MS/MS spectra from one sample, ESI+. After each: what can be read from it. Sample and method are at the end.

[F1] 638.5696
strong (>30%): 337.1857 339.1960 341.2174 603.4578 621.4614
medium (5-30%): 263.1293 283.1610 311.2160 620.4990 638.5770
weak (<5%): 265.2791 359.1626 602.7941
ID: The ion is C39H76NO5+. This scan alone may not settle the call. Retention time: 1398 s.

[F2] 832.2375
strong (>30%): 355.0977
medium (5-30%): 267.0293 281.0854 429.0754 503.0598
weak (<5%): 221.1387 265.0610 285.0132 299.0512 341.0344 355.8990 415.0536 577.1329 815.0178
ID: Reads as siloxane background ion. This scan alone may not settle the call. (p = 0.93). Retention time: 1395 s.

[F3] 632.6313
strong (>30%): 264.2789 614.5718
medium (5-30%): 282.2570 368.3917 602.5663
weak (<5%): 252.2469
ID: Reads as inorganic or metal-containing ion. (p = 0.80). Retention time: 1511 s.

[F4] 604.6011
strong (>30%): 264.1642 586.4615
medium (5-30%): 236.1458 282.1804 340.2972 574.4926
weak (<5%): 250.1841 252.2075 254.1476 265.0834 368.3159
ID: The ion is C40H78NO2+. This scan alone may not settle the call. Much of the strong signal is not assigned to this ion. Retention time: 1458 s.

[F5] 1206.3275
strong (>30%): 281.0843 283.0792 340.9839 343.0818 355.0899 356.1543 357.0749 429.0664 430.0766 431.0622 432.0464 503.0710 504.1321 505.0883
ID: Reads as siloxane background ion. This scan alone may not settle the call. (p = 0.93). Retention time: 1536 s.

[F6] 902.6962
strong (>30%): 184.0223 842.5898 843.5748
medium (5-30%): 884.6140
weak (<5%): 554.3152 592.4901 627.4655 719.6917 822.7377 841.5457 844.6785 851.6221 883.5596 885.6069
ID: Best ion formula, uncertain: C54H97NO7P+. This scan alone may not settle the call. Retention time: 1407 s.

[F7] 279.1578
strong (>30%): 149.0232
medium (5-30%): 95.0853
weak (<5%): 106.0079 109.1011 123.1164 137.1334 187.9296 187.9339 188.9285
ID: Tentatively Dibutyl phthalate, CCCCOC(=O)c1ccccc1C(=O)OCCCC or a related isomer (C16H22O4, [M+H]+). (p = 0.52). Retention time: 1512 s.
Annotated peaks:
  m/z 95.0853 C7H11+ (C9H12O4 lost)
  m/z 123.1164 C9H15+ (C7H8O4 lost)
  m/z 149.0232 C8H5O3+ (C8H18O lost)
Possible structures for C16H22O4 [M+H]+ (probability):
  Dibutyl phthalate, CCCCOC(=O)c1ccccc1C(=O)OCCCC: 52%
  Diisobutyl phthalate, CC(C)COC(=O)c1ccccc1C(=O)OCC(C)C: 7%
  MEHP, CCCCC(CC)COC(=O)c1ccccc1C(=O)O: 5%
  something else: 36%

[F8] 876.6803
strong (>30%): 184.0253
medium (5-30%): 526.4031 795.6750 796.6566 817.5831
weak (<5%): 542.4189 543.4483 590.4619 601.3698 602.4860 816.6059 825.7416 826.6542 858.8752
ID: Best ion formula, uncertain: C52H95NO7P+. This scan alone may not settle the call. Retention time: 1414 s.

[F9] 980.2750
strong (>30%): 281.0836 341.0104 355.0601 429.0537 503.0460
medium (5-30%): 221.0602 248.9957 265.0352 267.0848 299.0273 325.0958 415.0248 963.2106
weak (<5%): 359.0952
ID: C45H51NNaO22+; most likely C45H51NO22 as [M+Na]+. No structure assigned. This scan alone may not settle the call. (p = 0.84). Retention time: 1473 s.
Annotated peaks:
  m/z 221.0602 C15H9O2+
  m/z 265.0352 C12H9O7+
  m/z 281.0836 C8H18NaO9+
  m/z 341.0104 C11H10NaO11+

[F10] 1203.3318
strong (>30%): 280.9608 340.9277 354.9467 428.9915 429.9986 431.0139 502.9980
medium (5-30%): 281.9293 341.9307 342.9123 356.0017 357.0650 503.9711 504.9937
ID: Reads as siloxane background ion. This scan alone may not settle the call. (p = 0.93). Retention time: 1534 s.

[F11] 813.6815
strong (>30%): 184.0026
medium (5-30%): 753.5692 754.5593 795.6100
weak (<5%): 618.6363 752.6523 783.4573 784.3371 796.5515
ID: Best ion formula, uncertain: C47H94N2O6P+. This scan alone may not settle the call. Retention time: 1409 s.

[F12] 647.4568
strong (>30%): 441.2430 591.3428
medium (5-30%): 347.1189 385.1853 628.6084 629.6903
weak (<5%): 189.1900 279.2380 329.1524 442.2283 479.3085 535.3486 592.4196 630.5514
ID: The ion is C42H64O3P+. This scan alone may not settle the call. Retention time: 1468 s.

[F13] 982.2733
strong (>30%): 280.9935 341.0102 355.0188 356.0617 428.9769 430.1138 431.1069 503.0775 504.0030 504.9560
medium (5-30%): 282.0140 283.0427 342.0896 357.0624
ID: Best ion formula, uncertain: C43H52NO25+. This scan alone may not settle the call. (p = 0.66). Retention time: 1473 s.
Annotated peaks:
  m/z 283.0427 C12H11O8+
  m/z 356.0617 C14H14NO10+
  m/z 357.0624 C21H11NO5+•
  m/z 428.9769 C11H9O18+
  m/z 430.1138 C21H20NO9+
  m/z 504.9560 C12H9O22+

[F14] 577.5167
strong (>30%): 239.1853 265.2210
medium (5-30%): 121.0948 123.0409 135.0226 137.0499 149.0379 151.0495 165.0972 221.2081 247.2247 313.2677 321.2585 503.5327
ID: Best ion formula, uncertain: C37H69O4+. Much of the strong signal is not assigned to this ion. Retention time: 1386 s.

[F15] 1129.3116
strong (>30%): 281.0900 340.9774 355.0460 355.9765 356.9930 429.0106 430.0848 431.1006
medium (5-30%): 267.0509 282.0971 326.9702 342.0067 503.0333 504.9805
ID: Reads as siloxane background ion. This scan alone may not settle the call. (p = 0.93). Retention time: 1524 s.

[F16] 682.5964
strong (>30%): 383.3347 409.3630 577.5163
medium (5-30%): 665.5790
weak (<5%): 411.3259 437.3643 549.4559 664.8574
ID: Best ion formula, uncertain: C41H80NO6+. Retention time: 1471 s.

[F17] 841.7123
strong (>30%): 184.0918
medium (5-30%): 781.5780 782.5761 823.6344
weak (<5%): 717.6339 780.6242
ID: Best ion formula, uncertain: C49H98N2O6P+. This scan alone may not settle the call. Much of the strong signal is not assigned to this ion. Retention time: 1436 s.

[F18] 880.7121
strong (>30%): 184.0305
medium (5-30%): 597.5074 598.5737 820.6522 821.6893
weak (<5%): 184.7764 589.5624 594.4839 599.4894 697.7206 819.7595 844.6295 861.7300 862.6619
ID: A weak lead: PC O-44:4, C52H98NO7P, [M+H]+. This scan alone may not settle the call. (p = 0.67). Retention time: 1479 s.
Annotated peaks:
  m/z 598.5737 C37H76NO4+
  m/z 820.6522 C49H91NO6P+ (C3H8O lost)

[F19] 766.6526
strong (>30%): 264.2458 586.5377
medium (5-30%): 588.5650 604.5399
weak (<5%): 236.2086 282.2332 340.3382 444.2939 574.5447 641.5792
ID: Likely the lipid HexCer 40:1;O2 (C46H89NO8, [M+H-H2O]+). This scan alone may not settle the call. (p = 0.74). Retention time: 1400 s.
Annotated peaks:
  m/z 586.5377 C35H72NO5+ (C11H16O2 lost)
  m/z 588.5650 C43H72+•
  m/z 604.5399 C39H72O4+•

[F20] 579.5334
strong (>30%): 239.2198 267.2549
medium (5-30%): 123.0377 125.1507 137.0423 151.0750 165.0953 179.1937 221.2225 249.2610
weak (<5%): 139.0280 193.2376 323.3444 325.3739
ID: The ion is C37H71O4+. This scan alone may not settle the call. Retention time: 1438 s.

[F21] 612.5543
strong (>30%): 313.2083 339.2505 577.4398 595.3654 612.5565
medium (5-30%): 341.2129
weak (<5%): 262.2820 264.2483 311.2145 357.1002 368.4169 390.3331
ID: The ion is C37H74NO5+. This scan alone may not settle the call. Much of the strong signal is not assigned to this ion. Retention time: 1388 s.

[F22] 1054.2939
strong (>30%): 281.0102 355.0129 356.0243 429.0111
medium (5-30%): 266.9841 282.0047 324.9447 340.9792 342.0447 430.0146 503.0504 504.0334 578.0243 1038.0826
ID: Reads as siloxane background ion. This scan alone may not settle the call. (p = 0.93). Retention time: 1489 s.

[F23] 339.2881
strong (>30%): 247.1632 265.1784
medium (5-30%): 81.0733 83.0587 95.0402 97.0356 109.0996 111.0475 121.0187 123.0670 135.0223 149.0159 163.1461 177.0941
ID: The ion is C21H39O3+. This scan alone may not settle the call. Much of the strong signal is not assigned to this ion. Retention time: 1392 s.

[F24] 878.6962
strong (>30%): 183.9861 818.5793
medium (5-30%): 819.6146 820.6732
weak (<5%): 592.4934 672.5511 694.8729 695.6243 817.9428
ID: Best ion formula, uncertain: C52H97NO7P+. This scan alone may not settle the call. Retention time: 1428 s.

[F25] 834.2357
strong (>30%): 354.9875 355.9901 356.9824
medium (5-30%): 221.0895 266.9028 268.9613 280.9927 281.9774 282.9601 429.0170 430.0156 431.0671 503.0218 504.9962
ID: Reads as siloxane background ion. This scan alone may not settle the call. (p = 0.93). Retention time: 1396 s.

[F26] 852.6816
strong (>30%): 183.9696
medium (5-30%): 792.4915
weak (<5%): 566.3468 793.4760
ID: Best ion formula, uncertain: C50H95NO7P+. This scan alone may not settle the call. Much of the strong signal is not assigned to this ion. Retention time: 1423 s.

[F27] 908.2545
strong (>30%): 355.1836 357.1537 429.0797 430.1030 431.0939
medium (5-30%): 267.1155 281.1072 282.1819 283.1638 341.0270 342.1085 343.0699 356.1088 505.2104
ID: Reads as siloxane background ion. This scan alone may not settle the call. (p = 0.93). Retention time: 1440 s.

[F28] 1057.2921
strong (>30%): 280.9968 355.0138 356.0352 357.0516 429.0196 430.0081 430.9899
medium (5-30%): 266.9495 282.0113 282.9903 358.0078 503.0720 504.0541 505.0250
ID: Reads as siloxane background ion. This scan alone may not settle the call. (p = 0.93). Retention time: 1489 s.

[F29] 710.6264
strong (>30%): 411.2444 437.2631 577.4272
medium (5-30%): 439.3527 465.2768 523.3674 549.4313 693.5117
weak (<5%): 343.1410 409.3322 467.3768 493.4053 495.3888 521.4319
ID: The ion is C43H84NO6+. This scan alone may not settle the call. Much of the strong signal is not assigned to this ion. Retention time: 1513 s.

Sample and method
Acquired on: LTQ Velos ETD
Study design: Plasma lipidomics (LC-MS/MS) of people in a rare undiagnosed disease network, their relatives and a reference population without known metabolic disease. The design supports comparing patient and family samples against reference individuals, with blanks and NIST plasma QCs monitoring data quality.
Method: LC-MS/MS lipidomics positive mode
Run type: pooled QC
Data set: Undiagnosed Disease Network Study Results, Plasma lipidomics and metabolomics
